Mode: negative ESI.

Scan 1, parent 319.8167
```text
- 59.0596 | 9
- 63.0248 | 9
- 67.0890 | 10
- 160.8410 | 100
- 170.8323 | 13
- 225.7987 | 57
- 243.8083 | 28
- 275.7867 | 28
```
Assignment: Likely inorganic or metal-containing ion. Confidence 0.80. tR 3.6 min. CE 21.5.

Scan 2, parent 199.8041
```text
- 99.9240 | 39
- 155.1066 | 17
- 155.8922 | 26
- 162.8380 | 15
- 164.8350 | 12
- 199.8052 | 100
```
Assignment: Likely inorganic or metal-containing ion. Confidence 0.80. The spectrum may be mixed. tR 3.6 min. CE 21.5.

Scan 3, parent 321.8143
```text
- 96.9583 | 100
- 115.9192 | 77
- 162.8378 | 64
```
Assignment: Likely inorganic or metal-containing ion. Confidence 0.80. The spectrum may be mixed. tR 3.6 min. CE 21.5.

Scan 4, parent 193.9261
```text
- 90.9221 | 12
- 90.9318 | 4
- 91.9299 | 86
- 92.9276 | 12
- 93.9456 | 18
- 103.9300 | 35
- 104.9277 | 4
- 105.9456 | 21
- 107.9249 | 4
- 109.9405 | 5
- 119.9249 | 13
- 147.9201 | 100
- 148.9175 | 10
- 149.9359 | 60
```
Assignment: Likely inorganic or metal-containing ion. Confidence 0.80. tR 3.6 min. CE 21.5.

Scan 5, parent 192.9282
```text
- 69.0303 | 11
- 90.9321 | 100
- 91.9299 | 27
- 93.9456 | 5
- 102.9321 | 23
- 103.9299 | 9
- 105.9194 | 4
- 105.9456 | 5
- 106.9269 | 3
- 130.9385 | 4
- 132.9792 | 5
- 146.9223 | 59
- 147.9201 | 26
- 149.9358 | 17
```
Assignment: Likely inorganic or metal-containing ion. Confidence 0.80. tR 3.6 min. CE 21.5.

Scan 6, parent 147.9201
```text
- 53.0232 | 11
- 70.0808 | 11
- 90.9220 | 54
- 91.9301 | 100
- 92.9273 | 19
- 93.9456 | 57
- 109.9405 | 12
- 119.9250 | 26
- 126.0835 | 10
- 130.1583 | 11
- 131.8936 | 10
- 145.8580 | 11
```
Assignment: Likely inorganic or metal-containing ion. Confidence 0.80. tR 3.6 min. CE 21.5.

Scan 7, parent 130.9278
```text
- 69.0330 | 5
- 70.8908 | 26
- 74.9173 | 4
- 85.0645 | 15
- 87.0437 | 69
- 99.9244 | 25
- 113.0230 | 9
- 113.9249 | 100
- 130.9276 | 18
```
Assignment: Likely inorganic or metal-containing ion. Confidence 0.80. The spectrum may be mixed. tR 3.6 min. CE 21.5.

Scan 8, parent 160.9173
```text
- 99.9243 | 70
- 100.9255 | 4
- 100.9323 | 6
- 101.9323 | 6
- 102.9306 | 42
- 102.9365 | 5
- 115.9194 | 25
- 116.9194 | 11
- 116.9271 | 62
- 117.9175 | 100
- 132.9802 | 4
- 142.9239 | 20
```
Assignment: Likely inorganic or metal-containing ion. Confidence 0.80. The spectrum may be mixed. tR 3.6 min. CE 21.5.

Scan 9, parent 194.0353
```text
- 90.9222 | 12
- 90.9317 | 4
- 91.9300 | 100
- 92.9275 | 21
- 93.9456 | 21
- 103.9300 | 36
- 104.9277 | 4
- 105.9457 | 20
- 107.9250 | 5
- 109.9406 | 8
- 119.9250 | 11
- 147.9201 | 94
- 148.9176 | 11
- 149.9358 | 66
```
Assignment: Likely inorganic or metal-containing ion. Confidence 0.80. The spectrum may be mixed. tR 3.6 min. CE 21.5.

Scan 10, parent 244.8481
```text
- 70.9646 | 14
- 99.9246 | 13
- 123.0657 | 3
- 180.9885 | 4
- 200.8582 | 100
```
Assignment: Likely inorganic or metal-containing ion. A better scan would help confirm this. Confidence 0.78. tR 3.6 min. CE 21.5.

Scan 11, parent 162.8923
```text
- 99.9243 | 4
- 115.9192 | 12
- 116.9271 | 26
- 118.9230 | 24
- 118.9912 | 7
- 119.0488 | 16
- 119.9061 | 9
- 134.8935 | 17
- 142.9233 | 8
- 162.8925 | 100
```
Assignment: Likely inorganic or metal-containing ion. Confidence 0.80. The spectrum may be mixed. tR 3.6 min. CE 21.5.

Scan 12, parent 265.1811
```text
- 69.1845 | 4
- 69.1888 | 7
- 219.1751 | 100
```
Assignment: Composition C16H25O3-; not identified further. A better scan would help confirm this. Confidence 0.97. tR 3.6 min. CE 21.5.
Peak formulas, by exact mass: 219.1751: C15H23O- (loss of CH2O2)

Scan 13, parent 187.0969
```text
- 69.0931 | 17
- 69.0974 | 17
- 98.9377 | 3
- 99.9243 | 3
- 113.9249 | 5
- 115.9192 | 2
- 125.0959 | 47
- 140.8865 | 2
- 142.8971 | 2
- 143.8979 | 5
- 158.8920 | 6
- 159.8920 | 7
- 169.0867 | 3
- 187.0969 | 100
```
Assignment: Likely inorganic or metal-containing ion. A better scan would help confirm this. Confidence 0.78. tR 3.6 min. CE 21.5.

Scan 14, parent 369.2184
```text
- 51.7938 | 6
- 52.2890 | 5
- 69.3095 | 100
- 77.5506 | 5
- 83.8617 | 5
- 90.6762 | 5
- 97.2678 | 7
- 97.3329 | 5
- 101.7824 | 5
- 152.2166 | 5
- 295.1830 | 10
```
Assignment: Ion formula probably C22H29N2O3-. A better scan would help confirm this. Some main peaks are unassigned, so the spectrum may be mixed. tR 3.6 min. CE 21.5.

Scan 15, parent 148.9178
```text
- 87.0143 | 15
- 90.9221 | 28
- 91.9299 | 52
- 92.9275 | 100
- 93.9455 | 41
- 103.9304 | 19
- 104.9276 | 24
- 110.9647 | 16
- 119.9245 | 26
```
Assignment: Likely inorganic or metal-containing ion. Confidence 0.80. tR 3.6 min. CE 21.5.

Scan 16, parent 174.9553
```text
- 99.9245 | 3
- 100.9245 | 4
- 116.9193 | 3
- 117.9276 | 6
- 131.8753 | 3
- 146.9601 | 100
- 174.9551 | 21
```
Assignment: Likely inorganic or metal-containing ion. Confidence 0.80. tR 3.7 min. CE 21.5.

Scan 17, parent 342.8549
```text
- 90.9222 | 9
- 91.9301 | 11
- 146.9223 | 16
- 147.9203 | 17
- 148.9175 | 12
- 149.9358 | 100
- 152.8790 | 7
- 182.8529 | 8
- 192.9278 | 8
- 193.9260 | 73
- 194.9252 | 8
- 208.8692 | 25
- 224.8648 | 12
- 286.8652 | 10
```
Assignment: Likely inorganic or metal-containing ion. Confidence 0.80. tR 3.7 min. CE 21.5.

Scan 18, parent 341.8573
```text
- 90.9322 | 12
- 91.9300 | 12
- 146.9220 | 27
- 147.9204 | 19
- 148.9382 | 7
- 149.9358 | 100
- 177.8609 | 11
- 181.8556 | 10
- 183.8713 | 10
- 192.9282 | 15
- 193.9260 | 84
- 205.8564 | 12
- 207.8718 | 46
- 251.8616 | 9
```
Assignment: Likely inorganic or metal-containing ion. Confidence 0.80. tR 3.7 min. CE 21.5.

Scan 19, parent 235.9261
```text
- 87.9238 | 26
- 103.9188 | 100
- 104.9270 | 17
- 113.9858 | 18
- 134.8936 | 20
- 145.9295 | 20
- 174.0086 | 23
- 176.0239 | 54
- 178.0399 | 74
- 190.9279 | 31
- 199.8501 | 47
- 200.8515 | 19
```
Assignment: Likely inorganic or metal-containing ion. Confidence 0.80. tR 3.7 min. CE 21.5.

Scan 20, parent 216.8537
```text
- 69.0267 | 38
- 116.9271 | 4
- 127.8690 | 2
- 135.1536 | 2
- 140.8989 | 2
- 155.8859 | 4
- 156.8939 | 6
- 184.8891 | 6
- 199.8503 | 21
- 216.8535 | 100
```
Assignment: Likely inorganic or metal-containing ion. Confidence 0.80. tR 3.7 min. CE 21.5.

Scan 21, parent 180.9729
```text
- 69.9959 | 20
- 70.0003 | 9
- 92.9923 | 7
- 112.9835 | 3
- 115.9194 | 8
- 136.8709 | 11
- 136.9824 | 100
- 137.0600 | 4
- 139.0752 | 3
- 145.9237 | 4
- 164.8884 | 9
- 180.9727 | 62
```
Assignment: Likely inorganic or metal-containing ion. Confidence 0.80. tR 3.7 min. CE 21.5.

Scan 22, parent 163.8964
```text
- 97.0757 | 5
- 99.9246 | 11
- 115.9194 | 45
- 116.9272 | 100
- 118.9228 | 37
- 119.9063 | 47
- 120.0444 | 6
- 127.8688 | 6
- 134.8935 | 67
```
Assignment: Likely inorganic or metal-containing ion. Confidence 0.80. tR 3.7 min. CE 21.5.

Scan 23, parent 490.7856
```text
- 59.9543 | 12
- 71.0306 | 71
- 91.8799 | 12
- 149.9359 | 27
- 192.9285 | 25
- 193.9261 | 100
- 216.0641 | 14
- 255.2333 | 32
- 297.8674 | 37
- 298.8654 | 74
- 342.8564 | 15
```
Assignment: Likely inorganic or metal-containing ion. Confidence 0.80. tR 3.7 min. CE 21.5.

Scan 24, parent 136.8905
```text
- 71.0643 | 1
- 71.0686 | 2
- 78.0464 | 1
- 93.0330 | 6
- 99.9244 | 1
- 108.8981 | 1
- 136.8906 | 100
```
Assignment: Likely inorganic or metal-containing ion. A better scan would help confirm this. Confidence 0.78. tR 3.7 min. CE 21.5.

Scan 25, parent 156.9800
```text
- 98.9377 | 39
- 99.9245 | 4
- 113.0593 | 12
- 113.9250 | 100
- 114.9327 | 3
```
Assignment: Likely inorganic or metal-containing ion. Confidence 0.80. tR 3.7 min. CE 21.5.

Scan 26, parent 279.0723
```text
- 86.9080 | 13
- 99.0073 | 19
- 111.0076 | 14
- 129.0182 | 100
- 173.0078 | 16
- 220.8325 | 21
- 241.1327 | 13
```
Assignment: Composition C10H15O9-; not identified further. tR 3.7 min. CE 21.5.

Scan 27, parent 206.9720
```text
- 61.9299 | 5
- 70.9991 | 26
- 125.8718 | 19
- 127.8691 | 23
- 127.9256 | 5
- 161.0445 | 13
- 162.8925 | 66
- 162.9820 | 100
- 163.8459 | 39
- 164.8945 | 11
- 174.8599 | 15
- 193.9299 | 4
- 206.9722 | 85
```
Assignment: Likely inorganic or metal-containing ion. Confidence 0.80. tR 3.7 min. CE 21.5.

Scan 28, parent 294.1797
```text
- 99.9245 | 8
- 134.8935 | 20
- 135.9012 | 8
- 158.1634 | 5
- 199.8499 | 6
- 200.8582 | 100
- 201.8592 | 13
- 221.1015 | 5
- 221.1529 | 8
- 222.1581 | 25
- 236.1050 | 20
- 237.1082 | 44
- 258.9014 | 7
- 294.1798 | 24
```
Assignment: Composition C17H25O4-; not identified further. The selected precursor is its M+1 isotope peak. The spectrum may be mixed. tR 3.7 min. CE 21.5.

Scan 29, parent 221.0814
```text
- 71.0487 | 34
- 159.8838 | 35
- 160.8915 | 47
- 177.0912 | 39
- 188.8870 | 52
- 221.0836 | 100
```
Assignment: Ion formula probably C12H13O4-. A better scan would help confirm this. The spectrum may be mixed. tR 3.7 min. CE 21.5.

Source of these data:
Species: Solanum lycopersicum
MS platform: Thermo Q Exactive Plus Orbitrap
Study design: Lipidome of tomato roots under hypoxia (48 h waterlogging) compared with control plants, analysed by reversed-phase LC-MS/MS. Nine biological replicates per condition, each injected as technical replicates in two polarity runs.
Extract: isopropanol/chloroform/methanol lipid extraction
Strain: Moneymaker
Material: roots
Method: C30 reversed phase, negative mode
Treatment: control (no waterlogging)
Title: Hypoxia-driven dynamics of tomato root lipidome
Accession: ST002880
